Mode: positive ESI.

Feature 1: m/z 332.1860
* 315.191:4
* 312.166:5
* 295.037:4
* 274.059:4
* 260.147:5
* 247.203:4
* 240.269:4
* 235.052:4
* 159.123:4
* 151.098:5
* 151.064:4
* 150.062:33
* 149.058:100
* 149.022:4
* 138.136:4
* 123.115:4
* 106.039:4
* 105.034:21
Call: Best ion formula, uncertain: C19H26NO4+. Confidence 0.76. Elutes at 6.2 min.
Assigned peaks: m/z 105.034 C7H5O+; m/z 149.058 C9H9O2+

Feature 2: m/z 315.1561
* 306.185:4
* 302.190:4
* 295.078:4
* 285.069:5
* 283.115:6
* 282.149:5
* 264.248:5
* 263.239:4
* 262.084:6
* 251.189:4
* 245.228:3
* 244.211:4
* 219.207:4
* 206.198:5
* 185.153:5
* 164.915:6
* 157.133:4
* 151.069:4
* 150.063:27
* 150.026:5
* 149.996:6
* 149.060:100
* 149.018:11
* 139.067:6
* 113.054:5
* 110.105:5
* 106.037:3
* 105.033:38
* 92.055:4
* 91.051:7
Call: Best ion formula, uncertain: C19H23O4+. This scan alone may not settle the call. Confidence 0.70. Elutes at 6.2 min.
Assigned peaks: m/z 105.033 C7H5O+; m/z 149.060 C9H9O2+

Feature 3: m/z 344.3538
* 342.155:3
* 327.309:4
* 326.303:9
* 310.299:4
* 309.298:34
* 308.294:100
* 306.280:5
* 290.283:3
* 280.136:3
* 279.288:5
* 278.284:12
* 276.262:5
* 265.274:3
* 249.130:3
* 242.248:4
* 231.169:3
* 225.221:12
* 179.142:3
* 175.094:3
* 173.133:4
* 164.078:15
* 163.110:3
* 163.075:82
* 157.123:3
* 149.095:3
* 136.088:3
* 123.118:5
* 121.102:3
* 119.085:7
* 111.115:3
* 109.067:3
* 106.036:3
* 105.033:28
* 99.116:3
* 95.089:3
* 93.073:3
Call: Best ion formula, uncertain: C21H46NO2+. This scan alone may not settle the call. Some main peaks are unassigned, so the spectrum may be mixed. Elutes at 5.2 min.

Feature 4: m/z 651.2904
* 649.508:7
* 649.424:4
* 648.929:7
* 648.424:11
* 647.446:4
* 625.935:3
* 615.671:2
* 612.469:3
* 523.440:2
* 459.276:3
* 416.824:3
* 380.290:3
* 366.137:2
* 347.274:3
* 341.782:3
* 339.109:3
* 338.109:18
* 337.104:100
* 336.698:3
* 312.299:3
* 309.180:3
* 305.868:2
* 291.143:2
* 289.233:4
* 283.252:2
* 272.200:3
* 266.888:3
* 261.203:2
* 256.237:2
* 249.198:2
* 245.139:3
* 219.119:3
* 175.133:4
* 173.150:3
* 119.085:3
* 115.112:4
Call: Best ion formula, uncertain: C38H44NaO8+. This ion alone may not settle the call. Confidence 0.67. Elutes at 9.0 min.
Assigned peaks: m/z 115.112 C7H15O+; m/z 175.133 C9H19O3+

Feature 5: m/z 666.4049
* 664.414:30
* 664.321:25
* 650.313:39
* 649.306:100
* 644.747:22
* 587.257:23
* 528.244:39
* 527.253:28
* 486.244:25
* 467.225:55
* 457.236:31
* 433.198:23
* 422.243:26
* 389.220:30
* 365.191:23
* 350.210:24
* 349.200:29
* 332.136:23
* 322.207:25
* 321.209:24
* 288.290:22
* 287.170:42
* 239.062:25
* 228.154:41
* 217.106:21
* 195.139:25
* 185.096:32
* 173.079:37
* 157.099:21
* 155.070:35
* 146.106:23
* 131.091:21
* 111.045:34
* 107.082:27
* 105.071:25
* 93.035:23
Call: Best ion formula, uncertain: C32H60NO13+. This ion alone may not settle the call. Elutes at 4.8 min.

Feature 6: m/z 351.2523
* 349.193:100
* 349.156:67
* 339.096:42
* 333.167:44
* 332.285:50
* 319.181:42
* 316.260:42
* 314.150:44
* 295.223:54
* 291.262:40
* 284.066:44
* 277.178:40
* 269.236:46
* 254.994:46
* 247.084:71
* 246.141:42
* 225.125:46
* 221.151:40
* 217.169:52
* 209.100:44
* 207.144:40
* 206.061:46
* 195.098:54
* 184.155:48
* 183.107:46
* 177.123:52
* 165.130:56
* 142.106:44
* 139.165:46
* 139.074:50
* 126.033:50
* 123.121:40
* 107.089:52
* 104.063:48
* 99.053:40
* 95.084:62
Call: Best ion formula, uncertain: C21H35O4+. Elutes at 4.4 min.

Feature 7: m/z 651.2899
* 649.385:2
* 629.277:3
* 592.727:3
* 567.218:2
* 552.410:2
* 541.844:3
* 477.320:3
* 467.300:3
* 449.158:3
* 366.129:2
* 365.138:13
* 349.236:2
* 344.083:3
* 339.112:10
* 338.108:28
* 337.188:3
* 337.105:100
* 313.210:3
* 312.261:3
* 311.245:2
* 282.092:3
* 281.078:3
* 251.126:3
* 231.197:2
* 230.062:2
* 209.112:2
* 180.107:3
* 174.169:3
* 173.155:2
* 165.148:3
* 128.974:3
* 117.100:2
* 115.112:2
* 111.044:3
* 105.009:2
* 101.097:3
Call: Best ion formula, uncertain: C38H44NaO8+. This ion alone may not settle the call. Confidence 0.62. Elutes at 7.0 min.

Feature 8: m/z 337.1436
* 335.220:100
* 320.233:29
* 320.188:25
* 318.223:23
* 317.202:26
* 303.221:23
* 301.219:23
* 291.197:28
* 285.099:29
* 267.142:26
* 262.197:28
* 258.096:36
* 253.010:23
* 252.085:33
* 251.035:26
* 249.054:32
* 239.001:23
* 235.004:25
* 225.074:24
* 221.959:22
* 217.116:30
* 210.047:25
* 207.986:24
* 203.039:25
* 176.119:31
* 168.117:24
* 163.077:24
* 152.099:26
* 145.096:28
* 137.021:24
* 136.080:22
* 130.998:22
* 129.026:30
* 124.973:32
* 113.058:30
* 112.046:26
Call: Best ion formula, uncertain: C19H22NaO4+. This ion alone may not settle the call. Elutes at 4.3 min.

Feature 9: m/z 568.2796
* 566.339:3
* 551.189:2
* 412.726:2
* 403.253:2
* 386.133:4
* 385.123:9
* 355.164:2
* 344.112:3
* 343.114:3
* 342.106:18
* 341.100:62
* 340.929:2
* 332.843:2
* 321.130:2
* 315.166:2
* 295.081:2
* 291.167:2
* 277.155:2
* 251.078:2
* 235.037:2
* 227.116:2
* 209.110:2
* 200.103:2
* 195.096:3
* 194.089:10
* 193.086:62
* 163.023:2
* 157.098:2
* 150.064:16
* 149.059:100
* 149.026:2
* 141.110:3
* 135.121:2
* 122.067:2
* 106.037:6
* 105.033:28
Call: Best ion formula, uncertain: C28H42NO11+. Confidence 0.56. Elutes at 6.0 min.
Assigned peaks: m/z 105.033 C7H5O+; m/z 149.059 C9H9O2+; m/z 193.086 C11H13O3+

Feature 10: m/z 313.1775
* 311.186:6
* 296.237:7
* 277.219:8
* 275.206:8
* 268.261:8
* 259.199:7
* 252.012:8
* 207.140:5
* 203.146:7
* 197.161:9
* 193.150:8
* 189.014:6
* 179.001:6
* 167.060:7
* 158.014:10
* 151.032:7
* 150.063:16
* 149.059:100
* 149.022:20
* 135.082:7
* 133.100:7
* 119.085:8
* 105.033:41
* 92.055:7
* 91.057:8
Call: Best ion formula, uncertain: C20H25O3+. Confidence 0.66. Elutes at 6.2 min.
Assigned peaks: m/z 105.033 C7H5O+; m/z 119.085 C9H11+; m/z 133.100 C10H13+; m/z 149.022 C8H5O3+; m/z 149.059 C9H9O2+

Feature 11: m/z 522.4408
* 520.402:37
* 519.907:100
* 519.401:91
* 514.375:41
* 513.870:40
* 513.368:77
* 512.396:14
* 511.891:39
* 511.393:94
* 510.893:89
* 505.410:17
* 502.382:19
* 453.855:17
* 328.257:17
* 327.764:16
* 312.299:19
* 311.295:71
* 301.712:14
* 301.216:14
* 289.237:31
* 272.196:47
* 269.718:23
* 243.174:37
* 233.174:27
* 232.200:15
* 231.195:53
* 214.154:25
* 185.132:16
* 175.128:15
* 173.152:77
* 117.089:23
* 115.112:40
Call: Best ion formula, uncertain: C28H60NO7+. This scan alone may not settle the call. Elutes at 8.2 min.

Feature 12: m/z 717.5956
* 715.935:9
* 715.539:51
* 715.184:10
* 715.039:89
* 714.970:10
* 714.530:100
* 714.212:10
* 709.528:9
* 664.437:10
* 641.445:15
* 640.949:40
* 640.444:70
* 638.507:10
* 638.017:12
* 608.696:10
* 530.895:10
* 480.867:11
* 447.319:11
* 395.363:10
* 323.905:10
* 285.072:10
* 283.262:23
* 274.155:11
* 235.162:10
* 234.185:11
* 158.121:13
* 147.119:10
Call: Best ion formula, uncertain: C40H81N2O8+. This ion alone may not settle the call. Some main peaks are unassigned, so the spectrum may be mixed. Elutes at 9.2 min.

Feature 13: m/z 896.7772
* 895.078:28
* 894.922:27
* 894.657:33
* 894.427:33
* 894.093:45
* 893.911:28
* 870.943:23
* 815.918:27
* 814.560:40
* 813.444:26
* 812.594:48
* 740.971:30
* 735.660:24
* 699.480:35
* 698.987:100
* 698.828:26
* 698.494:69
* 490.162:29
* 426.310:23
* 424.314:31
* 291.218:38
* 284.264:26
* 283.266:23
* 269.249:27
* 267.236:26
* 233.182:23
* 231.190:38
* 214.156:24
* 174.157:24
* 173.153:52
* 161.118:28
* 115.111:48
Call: Best ion formula, uncertain: C57H102NO6+. This scan alone may not settle the call. Elutes at 9.6 min.

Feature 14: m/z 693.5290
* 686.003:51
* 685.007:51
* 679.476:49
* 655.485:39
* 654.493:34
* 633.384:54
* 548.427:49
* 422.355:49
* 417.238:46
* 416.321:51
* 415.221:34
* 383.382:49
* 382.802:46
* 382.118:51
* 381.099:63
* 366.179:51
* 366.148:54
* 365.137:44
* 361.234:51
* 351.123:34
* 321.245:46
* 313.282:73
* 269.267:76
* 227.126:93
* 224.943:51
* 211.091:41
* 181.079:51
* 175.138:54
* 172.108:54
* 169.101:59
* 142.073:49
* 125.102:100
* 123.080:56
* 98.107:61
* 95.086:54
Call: Best ion formula, uncertain: C39H74NaO8+. This ion alone may not settle the call. Elutes at 8.3 min.

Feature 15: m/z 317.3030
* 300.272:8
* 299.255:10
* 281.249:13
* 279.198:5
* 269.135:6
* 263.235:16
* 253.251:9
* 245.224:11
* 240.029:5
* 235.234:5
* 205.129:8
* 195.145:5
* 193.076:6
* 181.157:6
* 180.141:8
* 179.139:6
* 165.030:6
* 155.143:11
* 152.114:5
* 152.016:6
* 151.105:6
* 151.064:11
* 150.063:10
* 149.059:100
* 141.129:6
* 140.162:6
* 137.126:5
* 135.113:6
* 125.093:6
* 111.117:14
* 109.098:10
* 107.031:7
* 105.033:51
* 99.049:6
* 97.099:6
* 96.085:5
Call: Best ion formula, uncertain: C19H41O3+. The call may need more than this one scan. Elutes at 5.6 min.

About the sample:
Sample origin: Homo sapiens
Mass spectrometer: maXis
Sample: material: skin swab
Title: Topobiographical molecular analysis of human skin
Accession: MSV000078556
